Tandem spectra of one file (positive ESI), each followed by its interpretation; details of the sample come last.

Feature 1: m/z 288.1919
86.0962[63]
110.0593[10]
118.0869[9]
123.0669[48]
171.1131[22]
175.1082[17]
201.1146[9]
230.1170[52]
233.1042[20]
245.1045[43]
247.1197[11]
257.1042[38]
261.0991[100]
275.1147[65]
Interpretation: Tentative composition C13H26N3O4+. Much of the strong signal is not assigned to this ion. Elutes at 1.9 min.

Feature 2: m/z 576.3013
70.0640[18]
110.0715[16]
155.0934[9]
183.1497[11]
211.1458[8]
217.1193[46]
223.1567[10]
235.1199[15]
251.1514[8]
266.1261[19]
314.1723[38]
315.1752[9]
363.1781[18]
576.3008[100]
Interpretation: Small ions: 110.0715 C5H8N3+. Possible markers: 110.0715 (histidine immonium). Elutes at 1.9 min.

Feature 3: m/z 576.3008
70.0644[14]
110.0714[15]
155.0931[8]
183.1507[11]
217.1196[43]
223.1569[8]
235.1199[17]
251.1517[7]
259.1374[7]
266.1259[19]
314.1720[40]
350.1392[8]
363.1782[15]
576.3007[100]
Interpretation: Small ions: 110.0714 C5H8N3+, 70.0644 C4H8N+. Possible markers: 110.0714 (histidine immonium), 70.0644 (proline immonium). Elutes at 1.9 min.

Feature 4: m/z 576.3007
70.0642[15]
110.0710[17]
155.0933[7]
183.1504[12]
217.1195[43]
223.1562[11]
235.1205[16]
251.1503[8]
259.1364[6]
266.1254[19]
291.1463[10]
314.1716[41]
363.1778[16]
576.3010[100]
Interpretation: Small ions: 110.0710 C5H8N3+. Possible markers: 110.0710 (histidine immonium). Elutes at 2.0 min.

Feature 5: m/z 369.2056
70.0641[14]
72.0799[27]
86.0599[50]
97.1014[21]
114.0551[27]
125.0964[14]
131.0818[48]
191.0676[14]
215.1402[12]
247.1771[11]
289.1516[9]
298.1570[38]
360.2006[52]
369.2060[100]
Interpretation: Small ions: 131.0818 C5H11N2O2+, 125.0964 C8H13O+, 114.0551 C5H8NO2+, 97.1014 C7H13+, 86.0599 C4H8NO+. Elutes at 2.0 min.

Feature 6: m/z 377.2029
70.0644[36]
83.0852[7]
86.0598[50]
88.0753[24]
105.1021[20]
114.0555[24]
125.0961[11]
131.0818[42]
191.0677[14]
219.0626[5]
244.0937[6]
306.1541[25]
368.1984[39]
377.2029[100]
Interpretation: Small ions: 131.0818 C5H11N2O2+, 114.0555 C5H8NO2+, 105.1021 C4H13N2O+, 88.0753 C4H10NO+, 86.0598 C4H8NO+, 83.0852 C6H11+, 70.0644 C4H8N+. Possible markers: 70.0644 (proline immonium). Elutes at 2.0 min.

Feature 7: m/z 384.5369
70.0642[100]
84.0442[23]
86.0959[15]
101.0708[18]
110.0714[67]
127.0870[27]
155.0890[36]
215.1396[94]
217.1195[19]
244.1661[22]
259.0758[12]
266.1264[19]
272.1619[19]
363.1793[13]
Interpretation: Small ions: 127.0870 C6H11N2O+, 110.0714 C5H8N3+, 101.0708 C4H9N2O+, 86.0959 C5H12N+, 84.0442 C4H6NO+. Possible markers: 110.0714 (histidine immonium), 86.0959 (leucine or isoleucine immonium), 84.0442 (glutamate or glutamine fragment). Elutes at 2.0 min.

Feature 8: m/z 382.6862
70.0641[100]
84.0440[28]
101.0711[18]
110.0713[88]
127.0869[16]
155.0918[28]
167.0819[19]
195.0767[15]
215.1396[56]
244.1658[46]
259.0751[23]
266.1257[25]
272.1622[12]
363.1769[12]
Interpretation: Small ions: 167.0819 C8H11N2O2+, 127.0869 C6H11N2O+, 110.0713 C5H8N3+, 101.0711 C4H9N2O+, 84.0440 C4H6NO+. Possible markers: 110.0713 (histidine immonium), 84.0440 (glutamate or glutamine fragment). Elutes at 2.0 min.

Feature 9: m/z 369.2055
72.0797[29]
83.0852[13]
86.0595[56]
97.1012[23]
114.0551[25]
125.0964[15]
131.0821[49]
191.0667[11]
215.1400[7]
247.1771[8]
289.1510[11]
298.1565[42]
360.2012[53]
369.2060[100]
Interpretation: Small ions: 125.0964 C8H13O+, 114.0551 C5H8NO2+, 97.1012 C7H13+, 86.0595 C4H8NO+, 83.0852 C6H11+. Elutes at 2.0 min.

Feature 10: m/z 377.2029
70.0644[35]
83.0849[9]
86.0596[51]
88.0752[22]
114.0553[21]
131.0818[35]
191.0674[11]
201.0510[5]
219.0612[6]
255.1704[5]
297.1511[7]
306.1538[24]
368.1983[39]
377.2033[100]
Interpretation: Small ions: 131.0818 C5H11N2O2+, 114.0553 C5H8NO2+, 88.0752 C4H10NO+, 86.0596 C4H8NO+, 83.0849 C6H11+, 70.0644 C4H8N+. Possible markers: 70.0644 (proline immonium). Elutes at 2.0 min.

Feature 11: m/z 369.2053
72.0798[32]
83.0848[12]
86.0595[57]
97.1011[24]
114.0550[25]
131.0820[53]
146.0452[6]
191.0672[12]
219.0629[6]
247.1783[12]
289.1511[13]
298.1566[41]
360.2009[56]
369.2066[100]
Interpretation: Small ions: 131.0820 C5H11N2O2+, 114.0550 C5H8NO2+, 97.1011 C7H13+, 86.0595 C4H8NO+, 83.0848 C6H11+. Elutes at 2.1 min.

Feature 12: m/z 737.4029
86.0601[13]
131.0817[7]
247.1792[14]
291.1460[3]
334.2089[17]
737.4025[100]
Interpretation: Small ions: 131.0817 C5H11N2O2+, 86.0601 C4H8NO+. Elutes at 2.2 min.

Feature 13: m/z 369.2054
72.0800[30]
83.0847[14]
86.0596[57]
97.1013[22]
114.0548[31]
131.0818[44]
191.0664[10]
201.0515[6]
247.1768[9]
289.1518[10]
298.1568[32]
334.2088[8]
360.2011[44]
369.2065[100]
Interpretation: Small ions: 131.0818 C5H11N2O2+, 114.0548 C5H8NO2+, 97.1013 C7H13+, 86.0596 C4H8NO+, 72.0800 C4H10N+. Elutes at 2.3 min.

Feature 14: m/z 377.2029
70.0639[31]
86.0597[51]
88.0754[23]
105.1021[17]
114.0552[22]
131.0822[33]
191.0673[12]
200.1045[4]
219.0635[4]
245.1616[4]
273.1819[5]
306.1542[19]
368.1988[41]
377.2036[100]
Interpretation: Small ions: 114.0552 C5H8NO2+, 105.1021 C4H13N2O+, 88.0754 C4H10NO+, 86.0597 C4H8NO+. Elutes at 2.3 min.

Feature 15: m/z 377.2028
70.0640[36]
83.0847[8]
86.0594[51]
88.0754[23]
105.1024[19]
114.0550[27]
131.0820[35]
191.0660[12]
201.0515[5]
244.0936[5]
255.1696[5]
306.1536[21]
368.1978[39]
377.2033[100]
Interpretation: Small ions: 131.0820 C5H11N2O2+, 114.0550 C5H8NO2+, 105.1024 C4H13N2O+, 88.0754 C4H10NO+, 86.0594 C4H8NO+. Elutes at 2.3 min.

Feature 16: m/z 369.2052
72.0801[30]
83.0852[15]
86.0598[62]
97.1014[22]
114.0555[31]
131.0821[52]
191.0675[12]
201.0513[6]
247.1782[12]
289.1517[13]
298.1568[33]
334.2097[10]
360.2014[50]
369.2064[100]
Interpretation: Small ions: 114.0555 C5H8NO2+, 97.1014 C7H13+, 86.0598 C4H8NO+, 83.0852 C6H11+, 72.0801 C4H10N+. Elutes at 2.3 min.

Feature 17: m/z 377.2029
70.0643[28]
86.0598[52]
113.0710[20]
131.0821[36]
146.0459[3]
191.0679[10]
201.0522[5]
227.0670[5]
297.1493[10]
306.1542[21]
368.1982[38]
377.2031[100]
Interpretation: Small ions: 113.0710 C5H9N2O+, 86.0598 C4H8NO+. Elutes at 2.3 min.

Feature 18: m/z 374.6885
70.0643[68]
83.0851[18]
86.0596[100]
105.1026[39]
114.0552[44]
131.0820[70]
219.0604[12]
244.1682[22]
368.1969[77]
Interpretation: Small ions: 114.0552 C5H8NO2+, 105.1026 C4H13N2O+, 86.0596 C4H8NO+, 83.0851 C6H11+. Elutes at 2.5 min.

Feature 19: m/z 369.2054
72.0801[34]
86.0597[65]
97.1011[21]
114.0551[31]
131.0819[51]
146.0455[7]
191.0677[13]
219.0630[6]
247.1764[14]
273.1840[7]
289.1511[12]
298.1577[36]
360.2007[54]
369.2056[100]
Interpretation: Small ions: 131.0819 C5H11N2O2+, 114.0551 C5H8NO2+, 97.1011 C7H13+, 86.0597 C4H8NO+, 72.0801 C4H10N+. Elutes at 2.5 min.

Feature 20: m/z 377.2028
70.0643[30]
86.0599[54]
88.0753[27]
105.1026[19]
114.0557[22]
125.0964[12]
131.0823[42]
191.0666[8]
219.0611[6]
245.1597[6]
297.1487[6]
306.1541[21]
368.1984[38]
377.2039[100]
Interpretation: Losses from the precursor: C5H8O4 to 245.1597. Small ions: 125.0964 C8H13O+, 114.0557 C5H8NO2+, 105.1026 C4H13N2O+, 88.0753 C4H10NO+, 86.0599 C4H8NO+. Elutes at 2.5 min.

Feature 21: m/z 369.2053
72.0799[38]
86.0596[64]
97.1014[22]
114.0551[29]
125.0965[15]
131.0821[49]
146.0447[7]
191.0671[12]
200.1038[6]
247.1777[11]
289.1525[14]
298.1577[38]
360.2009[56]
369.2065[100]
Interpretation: Small ions: 125.0965 C8H13O+, 114.0551 C5H8NO2+, 97.1014 C7H13+, 86.0596 C4H8NO+. Elutes at 2.6 min.

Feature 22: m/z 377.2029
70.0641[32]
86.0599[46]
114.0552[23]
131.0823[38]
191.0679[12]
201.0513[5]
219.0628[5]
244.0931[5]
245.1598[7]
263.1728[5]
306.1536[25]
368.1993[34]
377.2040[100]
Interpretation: Losses from the precursor: C5H8O4 to 245.1598. Small ions: 114.0552 C5H8NO2+, 86.0599 C4H8NO+. Elutes at 2.6 min.

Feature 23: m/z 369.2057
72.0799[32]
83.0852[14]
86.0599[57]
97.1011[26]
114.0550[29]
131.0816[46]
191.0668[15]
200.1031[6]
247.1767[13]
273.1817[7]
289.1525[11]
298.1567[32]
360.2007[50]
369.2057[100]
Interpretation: Small ions: 131.0816 C5H11N2O2+, 114.0550 C5H8NO2+, 97.1011 C7H13+, 86.0599 C4H8NO+, 83.0852 C6H11+. Elutes at 2.6 min.

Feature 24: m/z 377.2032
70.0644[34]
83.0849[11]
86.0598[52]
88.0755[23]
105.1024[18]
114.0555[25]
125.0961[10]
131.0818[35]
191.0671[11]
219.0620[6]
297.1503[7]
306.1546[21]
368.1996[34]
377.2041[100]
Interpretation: Small ions: 131.0818 C5H11N2O2+, 114.0555 C5H8NO2+, 105.1024 C4H13N2O+, 88.0755 C4H10NO+, 86.0598 C4H8NO+, 83.0849 C6H11+, 70.0644 C4H8N+. Possible markers: 70.0644 (proline immonium). Elutes at 2.6 min.

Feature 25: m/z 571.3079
70.0642[14]
86.0963[5] (C5H12N+)
133.0618[6] (C4H9N2O3+)
215.1398[35] (C10H19N2O3+)
230.1144[100] (C9H16N3O4+)
571.3089[20] (C25H43N6O9+ precursor)
Interpretation: Tentative composition C25H43N6O9+. Elutes at 2.8 min.

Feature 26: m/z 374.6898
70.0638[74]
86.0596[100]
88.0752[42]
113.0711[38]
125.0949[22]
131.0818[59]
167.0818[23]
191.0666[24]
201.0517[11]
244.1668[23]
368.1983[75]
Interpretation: Small ions: 131.0818 C5H11N2O2+, 113.0711 C5H9N2O+, 88.0752 C4H10NO+, 86.0596 C4H8NO+. Elutes at 2.8 min.

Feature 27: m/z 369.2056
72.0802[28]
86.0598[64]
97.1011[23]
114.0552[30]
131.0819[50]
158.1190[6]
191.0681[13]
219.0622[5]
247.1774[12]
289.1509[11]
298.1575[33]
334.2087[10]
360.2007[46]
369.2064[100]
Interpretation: Small ions: 131.0819 C5H11N2O2+, 114.0552 C5H8NO2+, 97.1011 C7H13+, 86.0598 C4H8NO+, 72.0802 C4H10N+. Elutes at 2.8 min.

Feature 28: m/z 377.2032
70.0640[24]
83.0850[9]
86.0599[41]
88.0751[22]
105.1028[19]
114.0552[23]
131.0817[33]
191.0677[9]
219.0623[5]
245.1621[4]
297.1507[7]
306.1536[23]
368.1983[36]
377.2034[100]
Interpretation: Small ions: 131.0817 C5H11N2O2+, 114.0552 C5H8NO2+, 105.1028 C4H13N2O+, 88.0751 C4H10NO+, 86.0599 C4H8NO+, 83.0850 C6H11+. Elutes at 2.8 min.

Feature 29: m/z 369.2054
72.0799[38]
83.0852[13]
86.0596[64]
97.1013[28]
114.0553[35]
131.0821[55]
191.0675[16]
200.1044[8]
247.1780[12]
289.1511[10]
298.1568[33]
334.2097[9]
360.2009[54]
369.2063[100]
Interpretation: Small ions: 114.0553 C5H8NO2+, 97.1013 C7H13+, 86.0596 C4H8NO+, 83.0852 C6H11+. Elutes at 2.8 min.

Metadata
Organism: Burkholderia dolosa
Acquired on: impact II
Time: 24 h
Strain: AU0158
Extract: solid-phase extraction
Medium: LB
Data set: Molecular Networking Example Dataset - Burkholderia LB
